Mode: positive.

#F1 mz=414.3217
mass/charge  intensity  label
85.101  0.20  C6H13+
89.060  0.48
93.070  0.09  C7H9+
109.102  0.02
121.065  0.61  C8H9O+
133.086  0.30
147.080  0.02
165.091  0.42  C10H13O2+
173.096  0.02
177.112  0.09
183.102  0.02
209.117  0.11  C12H17O3+
247.206  0.03
271.154  1.00  C14H23O5+
291.232  0.09
397.295  0.09  C23H41O5+ loss of NH3
Call: Ion C23H44NO5+, likely [M+NH4]+ of C23H40O5; structure open. Confidence 1.00. It comes off at 5.4 min.
Structure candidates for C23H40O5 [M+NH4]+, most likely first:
- CCCCCCC(C)(C)c1ccc(OCCOCCOCCOCCO)cc1 0.30
- none of these 0.70

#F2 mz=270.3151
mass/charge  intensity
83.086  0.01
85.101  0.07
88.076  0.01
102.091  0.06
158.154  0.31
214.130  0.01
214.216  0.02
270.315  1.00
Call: Composition C18H40N+; not identified further. It comes off at 5.4 min.

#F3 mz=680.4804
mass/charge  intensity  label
327.078  0.13  C18H16O4P+
383.141  0.32  C22H24O4P+
439.203  0.56  C26H32O4P+
495.266  1.00  C30H40O4P+
551.328  0.55  C34H48O4P+
607.392  0.59  C38H56O4P+ loss of C4H11N
663.454  0.35  C42H64O4P+ loss of NH3
Call: [M+NH4]+ of C42H63O4P, probably Tris(2,4-di-tert-butylphenyl)phosphate, CC(C)(C)c1ccc(OP(=O)(Oc2ccc(C(C)(C)C)cc2C(C)(C)C)Oc2ccc(C(C)(C)C)cc2C(C)(C)C)c(C(C)(C)C)c1. Confidence 0.76. It comes off at 5.5 min.
Structure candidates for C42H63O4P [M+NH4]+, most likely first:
- Tris(2,4-di-tert-butylphenyl)phosphate, CC(C)(C)c1ccc(OP(=O)(Oc2ccc(C(C)(C)C)cc2C(C)(C)C)Oc2ccc(C(C)(C)C)cc2C(C)(C)C)c(C(C)(C)C)c1 0.76
- none of these 0.24

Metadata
Acquired on: Q Exactive
Run type: blank
Data set: Bacilus subtilis fungus interaction II
